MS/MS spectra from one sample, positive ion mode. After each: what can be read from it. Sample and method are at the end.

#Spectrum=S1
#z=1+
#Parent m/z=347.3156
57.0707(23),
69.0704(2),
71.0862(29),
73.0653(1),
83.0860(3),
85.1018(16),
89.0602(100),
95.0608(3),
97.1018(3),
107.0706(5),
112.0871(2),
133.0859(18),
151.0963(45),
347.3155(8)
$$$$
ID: Tentatively 2-[2-(2-tetradecoxyethoxy)ethoxy]ethanol, CCCCCCCCCCCCCCOCCOCCOCCO or a related isomer (C20H42O4, [M+H]+). Likely class: Organooxygen compounds. Confidence 0.53. RT = 3.5 min.
Peak assignments: 57.0707 = C4H9+; 71.0862 = C5H11+; 85.1018 = C6H13+; 107.0706 = C4H11O3+; 151.0963 = C6H15O4+; 347.3155 = C20H43O4+ (precursor)
Structure candidates for C20H42O4 [M+H]+, most likely first: 2-[2-(2-tetradecoxyethoxy)ethoxy]ethanol, CCCCCCCCCCCCCCOCCOCCOCCO 0.41; not listed 0.59

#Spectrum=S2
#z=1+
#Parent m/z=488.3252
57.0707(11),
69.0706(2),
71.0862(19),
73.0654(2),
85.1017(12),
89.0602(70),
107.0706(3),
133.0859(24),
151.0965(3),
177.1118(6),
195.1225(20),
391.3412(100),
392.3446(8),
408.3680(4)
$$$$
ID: Ion formula C22H50NO8S+; adduct and structure open. Likely class: Organic sulfuric acids and derivatives. Confidence 0.98. RT = 3.5 min.
Peak assignments: 57.0707 = C4H9+; 71.0862 = C5H11+; 85.1017 = C6H13+; 89.0602 = C4H9O2+; 133.0859 = C6H13O3+; 177.1118 = C8H17O4+; 195.1225 = C8H19O5+

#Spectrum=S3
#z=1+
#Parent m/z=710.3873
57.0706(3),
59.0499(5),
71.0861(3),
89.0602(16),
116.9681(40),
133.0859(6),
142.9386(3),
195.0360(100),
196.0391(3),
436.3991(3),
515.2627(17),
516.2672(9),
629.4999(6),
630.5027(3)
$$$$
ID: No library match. No formula scored well. Fragments with one fitting formula: 133.0859 C6H13O3+, 89.0602 C4H9O2+. RT = 3.6 min

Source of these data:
Organism or sample type: Homo sapiens
Instrument: Q-Exactive MS
Study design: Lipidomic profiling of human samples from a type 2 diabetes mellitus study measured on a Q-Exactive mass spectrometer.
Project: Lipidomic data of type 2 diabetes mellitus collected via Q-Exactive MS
Tags: metabolomics
